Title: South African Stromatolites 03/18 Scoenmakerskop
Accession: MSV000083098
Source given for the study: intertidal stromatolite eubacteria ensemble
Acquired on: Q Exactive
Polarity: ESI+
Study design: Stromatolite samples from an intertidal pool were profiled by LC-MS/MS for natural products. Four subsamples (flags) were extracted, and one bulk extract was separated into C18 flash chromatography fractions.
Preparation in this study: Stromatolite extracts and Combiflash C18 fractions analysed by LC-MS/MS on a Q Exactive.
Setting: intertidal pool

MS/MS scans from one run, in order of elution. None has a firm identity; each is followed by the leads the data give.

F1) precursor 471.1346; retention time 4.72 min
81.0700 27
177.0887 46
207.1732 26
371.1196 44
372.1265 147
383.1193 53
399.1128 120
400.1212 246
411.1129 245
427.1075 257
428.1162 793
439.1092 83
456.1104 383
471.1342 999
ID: Precursor loses CH4O to 439.1092, C2H4O2 to 411.1129. Ranked ion formulas (unconfirmed): C17H27O15+, score 0.82; C30H19N2O4+, score 0.12. Top candidate: [M+H]+ of C17H26O15. Assuming C17H27O15+: fragment formulas: 439.1092 C16H23O14+, 427.1075 C15H23O14+, 411.1129 C15H23O13+, 399.1128 C14H23O13+, 383.1193 C14H23O12+, 371.1196 C13H23O12+.

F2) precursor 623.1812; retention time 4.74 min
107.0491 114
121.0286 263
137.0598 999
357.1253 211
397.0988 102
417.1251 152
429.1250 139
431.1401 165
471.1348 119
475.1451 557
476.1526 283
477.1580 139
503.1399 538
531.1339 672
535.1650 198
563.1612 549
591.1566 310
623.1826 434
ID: Tentative composition C38H27N2O7+. Confidence 0.63.
Peaks:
- 107.0491 C7H7O+
- 121.0286 C7H5O2+
- 137.0598 C8H9O2+
- 417.1251 C27H17N2O3+
- 429.1250 C28H17N2O3+
- 431.1401 C28H19N2O3+
- 471.1348 C30H19N2O4+
- 475.1451 C33H19N2O2+
- 476.1526 C33H20N2O2+•
- 503.1399 C34H19N2O3+
- 531.1339 C35H19N2O4+ (C3H8O3 lost)
- 535.1650 C35H23N2O4+ (C3H4O3 lost)
- 563.1612 C36H23N2O5+ (C2H4O2 lost)
- 591.1566 C37H23N2O6+ (CH4O lost)
- 623.1826 C38H27N2O7+ (precursor)

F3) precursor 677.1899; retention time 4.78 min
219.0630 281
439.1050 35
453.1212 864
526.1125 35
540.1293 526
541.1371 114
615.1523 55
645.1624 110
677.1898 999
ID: Tentative composition C39H30N2NaO8+. This ion alone may not settle the call. Confidence 0.67.
Peaks:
- 219.0630 C10H12NaO4+
- 439.1050 C27H16N2NaO3+
- 453.1212 C28H18N2NaO3+
- 540.1293 C31H21N2NaO6+•
- 541.1371 C31H22N2NaO6+
- 615.1523 C37H24N2NaO6+ (C2H6O2 lost)
- 645.1624 C38H26N2NaO7+ (CH4O lost)
- 677.1898 C39H30N2NaO8+ (precursor)

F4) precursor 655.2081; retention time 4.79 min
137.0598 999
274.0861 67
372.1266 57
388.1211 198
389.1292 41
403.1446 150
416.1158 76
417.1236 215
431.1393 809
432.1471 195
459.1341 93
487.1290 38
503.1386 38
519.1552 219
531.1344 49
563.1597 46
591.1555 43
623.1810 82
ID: Tentative composition C39H31N2O8+. Confidence 0.57.
Peaks:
- 137.0598 C8H9O2+
- 274.0861 C18H12NO2+
- 388.1211 C26H16N2O2+•
- 389.1292 C26H17N2O2+
- 403.1446 C27H19N2O2+
- 417.1236 C27H17N2O3+
- 431.1393 C28H19N2O3+
- 432.1471 C28H20N2O3+•
- 459.1341 C29H19N2O4+
- 519.1552 C31H23N2O6+
- 563.1597 C36H23N2O5+ (C3H8O3 lost)
- 591.1555 C37H23N2O6+ (C2H8O2 lost)
- 623.1810 C38H27N2O7+ (CH4O lost)

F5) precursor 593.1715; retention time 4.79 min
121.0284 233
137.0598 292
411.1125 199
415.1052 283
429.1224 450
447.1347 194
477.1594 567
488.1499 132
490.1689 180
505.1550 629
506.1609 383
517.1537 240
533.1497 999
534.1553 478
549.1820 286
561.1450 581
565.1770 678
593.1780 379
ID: Tentative composition C37H25N2O6+. Confidence 0.77.
Peaks:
- 121.0284 C7H5O2+
- 137.0598 C8H9O2+
- 411.1125 C28H15N2O2+
- 415.1052 C24H17NO6+•
- 429.1224 C28H17N2O3+
- 447.1347 C28H19N2O4+
- 477.1594 C33H21N2O2+
- 488.1499 C31H22NO5+
- 490.1689 C34H22N2O2+•
- 505.1550 C34H21N2O3+ (C3H4O3 lost)
- 517.1537 C35H21N2O3+ (C2H4O3 lost)
- 533.1497 C35H21N2O4+ (C2H4O2 lost)
- 549.1820 C36H25N2O4+ (CO2 lost)
- 561.1450 C36H21N2O5+ (CH4O lost)
- 565.1770 C36H25N2O5+ (CO lost)
- 593.1780 C37H25N2O6+ (precursor)

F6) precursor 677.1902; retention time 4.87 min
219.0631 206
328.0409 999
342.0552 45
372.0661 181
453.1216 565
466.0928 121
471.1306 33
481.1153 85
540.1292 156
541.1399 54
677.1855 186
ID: Ranked ion formulas (unconfirmed): C36H34KN2O9+, score 0.20.

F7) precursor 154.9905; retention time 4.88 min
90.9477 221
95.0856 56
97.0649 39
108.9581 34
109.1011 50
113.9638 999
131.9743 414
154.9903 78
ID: Likely iron adduct ion: FeC4H7N2O+. Confidence 0.92.

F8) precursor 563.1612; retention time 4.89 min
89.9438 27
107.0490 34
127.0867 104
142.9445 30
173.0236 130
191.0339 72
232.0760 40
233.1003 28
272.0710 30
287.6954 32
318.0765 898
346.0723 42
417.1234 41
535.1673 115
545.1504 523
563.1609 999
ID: Tentative composition C36H23N2O5+. Confidence 0.57.
Peaks:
- 191.0339 C10H7O4+
- 232.0760 C16H10NO+
- 318.0765 C19H12NO4+
- 346.0723 C20H12NO5+
- 417.1234 C27H17N2O3+
- 535.1673 C35H23N2O4+ (CO lost)
- 545.1504 C36H21N2O4+ (H2O lost)
- 563.1609 C36H23N2O5+ (precursor)

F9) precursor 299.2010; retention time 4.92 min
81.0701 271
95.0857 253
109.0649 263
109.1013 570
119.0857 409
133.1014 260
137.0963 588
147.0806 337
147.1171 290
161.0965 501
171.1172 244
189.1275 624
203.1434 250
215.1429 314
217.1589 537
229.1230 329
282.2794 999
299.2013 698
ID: Composition C20H27O2+; not identified further. Confidence 1.00.
Peaks:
- 81.0701 C6H9+
- 95.0857 C7H11+
- 109.0649 C7H9O+
- 109.1013 C8H13+
- 119.0857 C9H11+
- 133.1014 C10H13+
- 137.0963 C9H13O+
- 147.0806 C10H11O+
- 147.1171 C11H15+
- 161.0965 C11H13O+
- 171.1172 C13H15+
- 189.1275 C13H17O+
- 203.1434 C14H19O+ (C6H8O lost)
- 215.1429 C15H19O+ (C5H8O lost)
- 217.1589 C15H21O+ (C5H6O lost)
- 229.1230 C15H17O2+ (C5H10 lost)
- 299.2013 C20H27O2+ (precursor)

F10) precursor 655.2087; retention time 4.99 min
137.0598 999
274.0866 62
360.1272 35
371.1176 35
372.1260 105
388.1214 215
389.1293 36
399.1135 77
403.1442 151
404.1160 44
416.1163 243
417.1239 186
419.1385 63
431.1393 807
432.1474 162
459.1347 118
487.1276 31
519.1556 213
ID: Tentative composition C39H31N2O8+. Confidence 0.57.
Peaks:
- 137.0598 C8H9O2+
- 274.0866 C18H12NO2+
- 372.1260 C26H16N2O+•
- 388.1214 C26H16N2O2+•
- 399.1135 C27H15N2O2+
- 403.1442 C27H19N2O2+
- 416.1163 C27H16N2O3+•
- 417.1239 C27H17N2O3+
- 419.1385 C27H19N2O3+
- 431.1393 C28H19N2O3+
- 432.1474 C28H20N2O3+•
- 459.1347 C29H19N2O4+
- 519.1556 C31H23N2O6+

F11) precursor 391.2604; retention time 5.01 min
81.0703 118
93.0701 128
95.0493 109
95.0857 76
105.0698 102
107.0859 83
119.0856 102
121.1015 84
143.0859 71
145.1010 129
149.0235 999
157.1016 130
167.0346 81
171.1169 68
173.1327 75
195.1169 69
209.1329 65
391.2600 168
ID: Low-mass fragments fit 173.1327 C13H17+, 171.1169 C13H15+, 157.1016 C12H13+, 145.1010 C11H13+, 143.0859 C11H11+, 121.1015 C9H13+, 119.0856 C9H11+, 107.0859 C8H11+, 105.0698 C8H9+, 95.0857 C7H11+, 95.0493 C6H7O+, 93.0701 C7H9+, 81.0703 C6H9+.

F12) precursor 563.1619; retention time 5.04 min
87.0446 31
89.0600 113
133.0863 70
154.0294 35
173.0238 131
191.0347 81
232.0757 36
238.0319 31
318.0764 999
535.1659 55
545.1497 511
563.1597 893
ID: Tentative composition C36H23N2O5+. Confidence 0.57.
Peaks:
- 191.0347 C10H7O4+
- 318.0764 C19H12NO4+
- 535.1659 C35H23N2O4+ (CO lost)
- 545.1497 C36H21N2O4+ (H2O lost)
- 563.1597 C36H23N2O5+ (precursor)

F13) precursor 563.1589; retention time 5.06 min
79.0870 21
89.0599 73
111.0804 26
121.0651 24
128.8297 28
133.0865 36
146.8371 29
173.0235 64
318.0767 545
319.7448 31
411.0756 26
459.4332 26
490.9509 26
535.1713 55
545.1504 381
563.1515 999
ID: Low-mass fragments fit 133.0865 C6H13O3+, 89.0599 C4H9O2+. Ranked ion formulas (unconfirmed): C27H31O11S+, score 0.19.

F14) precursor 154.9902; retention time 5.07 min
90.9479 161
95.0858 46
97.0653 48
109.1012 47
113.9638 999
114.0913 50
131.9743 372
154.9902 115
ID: Likely iron adduct ion: FeC4H7N2O+. Confidence 0.92.

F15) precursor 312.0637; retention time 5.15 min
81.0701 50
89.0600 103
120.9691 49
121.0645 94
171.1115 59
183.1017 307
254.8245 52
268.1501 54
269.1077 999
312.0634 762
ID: Low-mass fragments fit 89.0600 C4H9O2+, 81.0701 C6H9+.

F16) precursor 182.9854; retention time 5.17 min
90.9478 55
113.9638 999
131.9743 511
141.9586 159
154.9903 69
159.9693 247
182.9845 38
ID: Reads as inorganic or metal-containing ion. Confidence 0.80.

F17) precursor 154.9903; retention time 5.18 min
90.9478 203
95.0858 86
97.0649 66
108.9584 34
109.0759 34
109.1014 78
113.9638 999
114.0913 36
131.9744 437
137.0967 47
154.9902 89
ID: Likely iron adduct ion: FeC4H7N2O+. Confidence 0.92.

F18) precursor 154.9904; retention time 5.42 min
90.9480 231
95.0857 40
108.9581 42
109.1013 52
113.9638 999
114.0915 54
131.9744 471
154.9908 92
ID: Likely iron adduct ion: FeC4H7N2O+. Confidence 0.92.

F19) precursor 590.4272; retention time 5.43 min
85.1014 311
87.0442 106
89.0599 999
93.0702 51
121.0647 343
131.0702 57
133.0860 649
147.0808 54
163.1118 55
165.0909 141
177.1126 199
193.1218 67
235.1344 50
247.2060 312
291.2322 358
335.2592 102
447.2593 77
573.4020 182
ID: Tentatively CCCCCCCCCc1ccc(OCCOCCOCCOCCOCCOCCOCCOCCO)cc1 or a related isomer (C31H56O9, [M+NH4]+). Class: Phenol ethers. Confidence 0.52.
Peaks:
- 85.1014 C6H13+
- 87.0442 C4H7O2+
- 93.0702 C7H9+
- 121.0647 C8H9O+
- 131.0702 C6H11O3+
- 147.0808 C10H11O+
- 163.1118 C11H15O+
- 165.0909 C10H13O2+
- 193.1218 C12H17O2+
- 247.2060 C17H27O+
- 291.2322 C19H31O2+
- 447.2593 C22H39O9+
- 573.4020 C31H57O9+ (NH3 lost)
Structure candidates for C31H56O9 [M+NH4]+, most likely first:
- CCCCCCCCCc1ccc(OCCOCCOCCOCCOCCOCCOCCOCCO)cc1: 30%
- CCCCCCC(C)(C)c1ccc(OCCOCCOCCOCCOCCOCCOCCOCCO)cc1: 20%
- other: 50%

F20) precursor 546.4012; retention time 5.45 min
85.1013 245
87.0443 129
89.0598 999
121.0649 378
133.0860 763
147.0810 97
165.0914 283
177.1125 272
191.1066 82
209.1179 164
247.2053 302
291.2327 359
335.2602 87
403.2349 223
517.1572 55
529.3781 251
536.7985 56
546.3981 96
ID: Tentatively CCCCCCCCCc1ccc(OCCOCCOCCOCCOCCOCCOCCO)cc1 or a related isomer (C29H52O8, [M+NH4]+). Class: Benzene and substituted derivatives. Confidence 0.52.
Peaks:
- 85.1013 C6H13+
- 87.0443 C4H7O2+
- 121.0649 C8H9O+
- 147.0810 C10H11O+
- 165.0914 C10H13O2+
- 191.1066 C12H15O2+
- 209.1179 C12H17O3+
- 247.2053 C17H27O+
- 291.2327 C19H31O2+
- 546.3981 C29H56NO8+ (precursor)
Structure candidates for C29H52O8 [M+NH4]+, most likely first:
- CCCCCCCCCc1ccc(OCCOCCOCCOCCOCCOCCOCCO)cc1: 22%
- CCCCCCC(C)(C)c1ccc(OCCOCCOCCOCCOCCOCCOCCO)cc1: 18%
- other: 60%

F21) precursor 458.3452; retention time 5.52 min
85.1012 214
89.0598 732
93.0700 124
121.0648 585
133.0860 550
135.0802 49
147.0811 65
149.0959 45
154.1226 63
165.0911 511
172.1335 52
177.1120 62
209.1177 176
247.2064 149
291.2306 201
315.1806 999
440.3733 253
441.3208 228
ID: Tentatively CCCCCCCCCc1ccc(OCCOCCOCCOCCOCCO)cc1 or a related isomer (C25H44O6, [M+NH4]+). Class: Benzene and substituted derivatives. Confidence 0.51.
Peaks:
- 85.1012 C6H13+
- 93.0700 C7H9+
- 121.0648 C8H9O+
- 135.0802 C9H11O+
- 147.0811 C10H11O+
- 149.0959 C10H13O+
- 154.1226 C9H16NO+
- 165.0911 C10H13O2+
- 172.1335 C9H18NO2+
- 209.1177 C12H17O3+
- 247.2064 C17H27O+
- 315.1806 C16H27O6+
- 441.3208 C25H45O6+ (NH3 lost)
Structure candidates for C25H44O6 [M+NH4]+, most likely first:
- CCCCCCC(C)(C)c1ccc(OCCOCCOCCOCCOCCO)cc1: 28%
- CCCCCCCCCc1ccc(OCCOCCOCCOCCOCCO)cc1: 14%
- other: 58%

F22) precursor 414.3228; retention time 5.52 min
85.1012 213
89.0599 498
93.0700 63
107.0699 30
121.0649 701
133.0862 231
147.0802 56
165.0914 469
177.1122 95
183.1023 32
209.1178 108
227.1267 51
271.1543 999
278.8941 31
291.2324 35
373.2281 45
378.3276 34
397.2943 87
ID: C23H44NO5+; most likely C23H40O5 as [M+NH4]+. No structure assigned. Confidence 1.00.
Peaks:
- 85.1012 C6H13+
- 93.0700 C7H9+
- 121.0649 C8H9O+
- 147.0802 C10H11O+
- 165.0914 C10H13O2+
- 209.1178 C12H17O3+
- 271.1543 C14H23O5+
- 397.2943 C23H41O5+ (NH3 lost)
Structure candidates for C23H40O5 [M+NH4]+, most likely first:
- CCCCCCC(C)(C)c1ccc(OCCOCCOCCOCCO)cc1: 30%
- other: 70%

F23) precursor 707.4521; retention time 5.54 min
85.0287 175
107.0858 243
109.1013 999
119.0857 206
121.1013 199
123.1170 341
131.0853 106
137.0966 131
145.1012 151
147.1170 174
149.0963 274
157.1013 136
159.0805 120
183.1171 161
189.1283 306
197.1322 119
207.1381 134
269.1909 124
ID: Tentative composition C43H63O8+. Confidence 0.52.
Peaks:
- 85.0287 C4H5O2+
- 107.0858 C8H11+
- 109.1013 C8H13+
- 119.0857 C9H11+
- 121.1013 C9H13+
- 123.1170 C9H15+
- 131.0853 C10H11+
- 137.0966 C9H13O+
- 145.1012 C11H13+
- 147.1170 C11H15+
- 149.0963 C10H13O+
- 157.1013 C12H13+
- 159.0805 C11H11O+
- 183.1171 C14H15+
- 189.1283 C13H17O+
- 197.1322 C15H17+
- 207.1381 C13H19O2+
- 269.1909 C19H25O+

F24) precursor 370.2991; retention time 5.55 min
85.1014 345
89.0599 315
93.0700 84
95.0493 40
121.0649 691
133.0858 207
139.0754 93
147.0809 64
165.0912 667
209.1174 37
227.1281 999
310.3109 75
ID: Low-mass fragments fit 133.0858 C6H13O3+, 121.0649 C8H9O+, 93.0700 C7H9+, 89.0599 C4H9O2+, 85.1014 C6H13+.

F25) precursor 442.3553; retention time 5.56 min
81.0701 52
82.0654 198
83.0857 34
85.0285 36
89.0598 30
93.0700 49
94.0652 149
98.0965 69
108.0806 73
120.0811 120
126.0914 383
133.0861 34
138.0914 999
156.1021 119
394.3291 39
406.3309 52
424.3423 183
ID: C25H48NO5+; most likely C25H47NO5 as [M+H]+. No structure assigned. Confidence 0.75.
Peaks:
- 81.0701 C6H9+
- 82.0654 C5H8N+
- 93.0700 C7H9+
- 94.0652 C6H8N+
- 98.0965 C6H12N+
- 108.0806 C7H10N+
- 120.0811 C8H10N+
- 126.0914 C7H12NO+
- 138.0914 C8H12NO+
- 156.1021 C8H14NO2+
- 406.3309 C25H44NO3+ (2 H2O lost)
- 424.3423 C25H46NO4+ (H2O lost)
